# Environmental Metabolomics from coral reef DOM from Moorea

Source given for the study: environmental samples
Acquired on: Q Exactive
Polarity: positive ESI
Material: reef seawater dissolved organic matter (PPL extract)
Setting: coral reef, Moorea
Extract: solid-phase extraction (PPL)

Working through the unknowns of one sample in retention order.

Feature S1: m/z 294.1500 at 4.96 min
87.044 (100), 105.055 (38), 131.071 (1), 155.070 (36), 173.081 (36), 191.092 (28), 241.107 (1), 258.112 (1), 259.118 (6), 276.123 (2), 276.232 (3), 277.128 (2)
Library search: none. No formula scored well. Low-mass fragments fit 173.081 C8H13O4+, 105.055 C4H9O3+, 87.044 C4H7O2+.

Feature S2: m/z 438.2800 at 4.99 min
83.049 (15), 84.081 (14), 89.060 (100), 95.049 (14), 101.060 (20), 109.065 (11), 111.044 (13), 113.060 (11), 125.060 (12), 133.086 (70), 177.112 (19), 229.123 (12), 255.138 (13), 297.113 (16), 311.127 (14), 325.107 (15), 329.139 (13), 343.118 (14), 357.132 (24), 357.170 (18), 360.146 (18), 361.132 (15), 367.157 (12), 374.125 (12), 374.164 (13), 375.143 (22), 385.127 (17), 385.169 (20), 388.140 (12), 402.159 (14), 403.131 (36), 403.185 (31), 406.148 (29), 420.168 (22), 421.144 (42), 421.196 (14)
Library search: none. No formula scored well. Low-mass fragments fit 133.086 C6H13O3+, 125.060 C7H9O2+, 113.060 C6H9O2+, 111.044 C6H7O2+, 109.065 C7H9O+, 101.060 C5H9O2+, 95.049 C6H7O+, 89.060 C4H9O2+, 84.081 C5H10N+, 83.049 C5H7O+. Possible markers: 133.086 (polyethylene glycol unit), 89.060 (polyethylene glycol unit).

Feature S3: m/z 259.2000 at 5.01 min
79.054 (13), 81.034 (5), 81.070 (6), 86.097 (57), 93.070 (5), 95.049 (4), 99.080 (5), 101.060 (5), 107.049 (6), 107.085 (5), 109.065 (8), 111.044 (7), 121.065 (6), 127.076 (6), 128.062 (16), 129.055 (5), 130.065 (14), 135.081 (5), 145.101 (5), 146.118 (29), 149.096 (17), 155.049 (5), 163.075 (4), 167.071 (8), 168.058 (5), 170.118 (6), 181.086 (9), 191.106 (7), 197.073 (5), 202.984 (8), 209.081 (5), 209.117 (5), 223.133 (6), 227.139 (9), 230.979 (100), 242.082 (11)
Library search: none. No formula scored well. Low-mass fragments fit 170.118 C9H16NO2+, 146.118 C7H16NO2+, 127.076 C7H11O2+, 86.097 C5H12N+, 81.070 C6H9+. Possible markers: 86.097 (leucine or isoleucine immonium).

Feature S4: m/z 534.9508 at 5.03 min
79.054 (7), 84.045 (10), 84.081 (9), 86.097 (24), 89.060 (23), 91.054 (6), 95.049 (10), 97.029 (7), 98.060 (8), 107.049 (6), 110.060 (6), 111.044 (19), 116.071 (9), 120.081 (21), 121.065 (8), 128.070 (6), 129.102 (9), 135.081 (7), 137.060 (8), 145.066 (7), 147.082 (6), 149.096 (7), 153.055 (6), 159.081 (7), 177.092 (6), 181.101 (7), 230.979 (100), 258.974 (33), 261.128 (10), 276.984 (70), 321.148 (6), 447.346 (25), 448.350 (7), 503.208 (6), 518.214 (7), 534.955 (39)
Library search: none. No formula scored well. Low-mass fragments fit 149.096 C10H13O+, 137.060 C8H9O2+, 129.102 C6H13N2O+, 128.070 C6H10NO2+, 121.065 C8H9O+, 120.081 C8H10N+, 116.071 C5H10NO2+, 111.044 C6H7O2+, 110.060 C6H8NO+, 107.049 C7H7O+, 98.060 C5H8NO+, 97.029 C5H5O2+, 95.049 C6H7O+, 91.054 C7H7+, 89.060 C4H9O2+, 86.097 C5H12N+, 84.081 C5H10N+, 84.045 C4H6NO+, 79.054 C6H7+. Possible markers: 120.081 (phenylalanine immonium), 89.060 (polyethylene glycol unit), 86.097 (leucine or isoleucine immonium).

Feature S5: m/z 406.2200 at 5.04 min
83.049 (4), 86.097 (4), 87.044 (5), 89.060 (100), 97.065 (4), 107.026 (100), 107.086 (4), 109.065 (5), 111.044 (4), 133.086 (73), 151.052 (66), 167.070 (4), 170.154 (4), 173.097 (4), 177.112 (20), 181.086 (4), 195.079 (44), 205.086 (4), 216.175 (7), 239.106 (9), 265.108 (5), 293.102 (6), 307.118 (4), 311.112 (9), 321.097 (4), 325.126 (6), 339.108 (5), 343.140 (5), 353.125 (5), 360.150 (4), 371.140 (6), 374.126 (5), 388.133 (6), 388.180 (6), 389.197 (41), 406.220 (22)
Tentatively OCCOCCOCCOCCOCCOCCOCCOCCCl (C16H33ClO8, [M+NH4]+). (p = 0.66).
Peak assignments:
  87.044: C4H7O2+
  89.060: C4H9O2+
  107.026: C4H8ClO+
  107.086: C8H11+
  109.065: C7H9O+
  133.086: C6H13O3+
  151.052: C6H12ClO2+
  167.070: C9H11O3+
  177.112: C8H17O4+
  181.086: C10H13O3+
  195.079: C8H16ClO3+
  216.175: C15H22N+ (loss of CH15ClO8)
  406.220: C16H37ClNO8+ (precursor)
Chance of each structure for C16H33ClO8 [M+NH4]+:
  OCCOCCOCCOCCOCCOCCOCCOCCCl: 66%
  something else: 34%

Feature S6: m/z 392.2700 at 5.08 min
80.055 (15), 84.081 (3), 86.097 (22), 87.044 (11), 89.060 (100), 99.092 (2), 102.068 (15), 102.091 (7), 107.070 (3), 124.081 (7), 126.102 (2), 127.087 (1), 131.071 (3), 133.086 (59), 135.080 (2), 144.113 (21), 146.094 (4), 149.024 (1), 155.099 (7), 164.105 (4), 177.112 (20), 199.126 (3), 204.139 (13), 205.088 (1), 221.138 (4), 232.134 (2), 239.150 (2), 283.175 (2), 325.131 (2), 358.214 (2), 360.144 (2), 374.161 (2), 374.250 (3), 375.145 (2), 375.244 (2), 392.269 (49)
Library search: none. No formula scored well. Low-mass fragments fit 144.113 C6H14N3O+, 133.086 C6H13O3+, 102.091 C5H12NO+, 89.060 C4H9O2+, 87.044 C4H7O2+, 86.097 C5H12N+. Possible markers: 133.086 (polyethylene glycol unit), 89.060 (polyethylene glycol unit), 86.097 (leucine or isoleucine immonium).

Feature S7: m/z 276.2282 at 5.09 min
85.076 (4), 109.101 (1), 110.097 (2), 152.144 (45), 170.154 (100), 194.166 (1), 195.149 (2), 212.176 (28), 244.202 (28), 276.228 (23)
Ion formula probably C13H30N3O3+. Another ion of the same compound would help confirm this. (p = 0.84).
Peak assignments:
  152.144: C10H18N+ (loss of C3H12N2O3)
  170.154: C10H20NO+ (loss of C3H10N2O2)
  212.176: C11H22N3O+ (loss of C2H8O2)
  244.202: C12H26N3O2+ (loss of CH4O)
  276.228: C13H30N3O3+ (precursor)

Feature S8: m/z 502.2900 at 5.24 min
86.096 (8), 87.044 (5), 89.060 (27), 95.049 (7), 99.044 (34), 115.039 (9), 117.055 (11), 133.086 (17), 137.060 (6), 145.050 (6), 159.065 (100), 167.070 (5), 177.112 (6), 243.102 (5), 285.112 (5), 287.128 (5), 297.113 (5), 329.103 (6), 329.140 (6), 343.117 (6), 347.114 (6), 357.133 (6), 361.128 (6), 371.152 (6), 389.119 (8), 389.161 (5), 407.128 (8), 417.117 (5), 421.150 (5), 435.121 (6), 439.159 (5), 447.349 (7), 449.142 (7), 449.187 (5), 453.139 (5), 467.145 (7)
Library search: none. Formula candidates: C23H46NNaO7P+, score 0.42. Low-mass fragments fit 159.065 C7H11O4+, 145.050 C6H9O4+, 137.060 C8H9O2+, 133.086 C6H13O3+, 117.055 C5H9O3+, 115.039 C5H7O3+, 99.044 C5H7O2+, 95.049 C6H7O+, 89.060 C4H9O2+, 86.096 C5H12N+. Possible markers: 133.086 (polyethylene glycol unit), 89.060 (polyethylene glycol unit).

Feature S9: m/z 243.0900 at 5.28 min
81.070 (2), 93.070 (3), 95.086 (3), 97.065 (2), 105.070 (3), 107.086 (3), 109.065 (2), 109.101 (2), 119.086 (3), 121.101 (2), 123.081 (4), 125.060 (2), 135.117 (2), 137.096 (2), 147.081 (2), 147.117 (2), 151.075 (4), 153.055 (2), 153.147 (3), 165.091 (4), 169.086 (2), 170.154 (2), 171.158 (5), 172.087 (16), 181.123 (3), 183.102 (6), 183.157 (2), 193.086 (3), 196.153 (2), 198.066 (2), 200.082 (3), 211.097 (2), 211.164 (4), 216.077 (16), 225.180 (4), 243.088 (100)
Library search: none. No formula scored well. Low-mass fragments fit 165.091 C10H13O2+, 151.075 C9H11O2+, 137.096 C9H13O+, 135.117 C10H15+, 125.060 C7H9O2+, 123.081 C8H11O+, 121.101 C9H13+, 119.086 C9H11+, 109.101 C8H13+, 109.065 C7H9O+, 107.086 C8H11+, 105.070 C8H9+, 97.065 C6H9O+, 95.086 C7H11+, 93.070 C7H9+, 81.070 C6H9+.

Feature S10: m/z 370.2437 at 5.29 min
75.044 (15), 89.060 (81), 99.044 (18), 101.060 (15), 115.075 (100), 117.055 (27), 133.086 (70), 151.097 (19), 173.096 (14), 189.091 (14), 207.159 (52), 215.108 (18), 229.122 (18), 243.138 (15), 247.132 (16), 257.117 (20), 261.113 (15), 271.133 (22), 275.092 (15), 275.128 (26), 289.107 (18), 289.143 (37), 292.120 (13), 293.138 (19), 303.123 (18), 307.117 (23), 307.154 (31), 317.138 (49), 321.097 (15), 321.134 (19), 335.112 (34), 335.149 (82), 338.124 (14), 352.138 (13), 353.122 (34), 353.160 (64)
Likely formula C16H32O8 ([M+NH4]+, ion C16H36NO8+). Some main peaks are unassigned, so the spectrum may be mixed.

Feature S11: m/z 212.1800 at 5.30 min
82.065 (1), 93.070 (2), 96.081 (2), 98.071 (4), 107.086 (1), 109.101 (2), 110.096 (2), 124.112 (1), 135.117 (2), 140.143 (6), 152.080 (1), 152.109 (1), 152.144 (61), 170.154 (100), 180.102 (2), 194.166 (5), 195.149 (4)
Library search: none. No formula scored well.

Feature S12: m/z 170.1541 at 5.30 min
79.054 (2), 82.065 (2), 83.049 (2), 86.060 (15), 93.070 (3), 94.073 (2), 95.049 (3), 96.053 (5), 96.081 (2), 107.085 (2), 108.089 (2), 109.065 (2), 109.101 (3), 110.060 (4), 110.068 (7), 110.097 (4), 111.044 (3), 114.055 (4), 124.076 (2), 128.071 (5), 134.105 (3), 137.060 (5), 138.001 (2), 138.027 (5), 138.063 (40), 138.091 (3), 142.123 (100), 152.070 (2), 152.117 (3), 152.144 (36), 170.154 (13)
Likely formula C10H19NO ([M+H]+, ion C10H20NO+). (p = 0.81).
Peak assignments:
  86.060: C4H8NO+ (loss of C6H12)
  142.123: C8H16NO+ (loss of C2H4)
  152.144: C10H18N+ (loss of H2O)
  170.154: C10H20NO+ (precursor)

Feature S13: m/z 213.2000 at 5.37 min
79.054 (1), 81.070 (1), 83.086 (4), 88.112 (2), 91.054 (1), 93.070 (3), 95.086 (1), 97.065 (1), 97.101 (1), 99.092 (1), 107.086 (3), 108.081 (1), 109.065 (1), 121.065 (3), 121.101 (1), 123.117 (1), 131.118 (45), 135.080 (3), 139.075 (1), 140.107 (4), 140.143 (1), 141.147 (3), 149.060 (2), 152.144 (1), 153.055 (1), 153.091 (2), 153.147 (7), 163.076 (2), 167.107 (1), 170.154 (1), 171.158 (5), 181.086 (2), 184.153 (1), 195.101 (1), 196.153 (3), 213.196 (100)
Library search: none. No formula scored well.

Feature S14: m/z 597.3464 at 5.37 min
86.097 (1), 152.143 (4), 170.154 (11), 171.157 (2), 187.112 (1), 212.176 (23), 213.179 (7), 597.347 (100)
Ion formula C26H54NaO13+; adduct and structure open. Another ion of the same compound would help confirm this.

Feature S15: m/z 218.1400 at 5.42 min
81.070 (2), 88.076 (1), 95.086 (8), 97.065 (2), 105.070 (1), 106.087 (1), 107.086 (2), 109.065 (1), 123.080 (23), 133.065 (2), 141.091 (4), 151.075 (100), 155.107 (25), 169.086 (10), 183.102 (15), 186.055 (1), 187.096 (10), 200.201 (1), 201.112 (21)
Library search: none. No formula scored well. Low-mass fragments fit 155.107 C9H15O2+, 95.086 C7H11+.
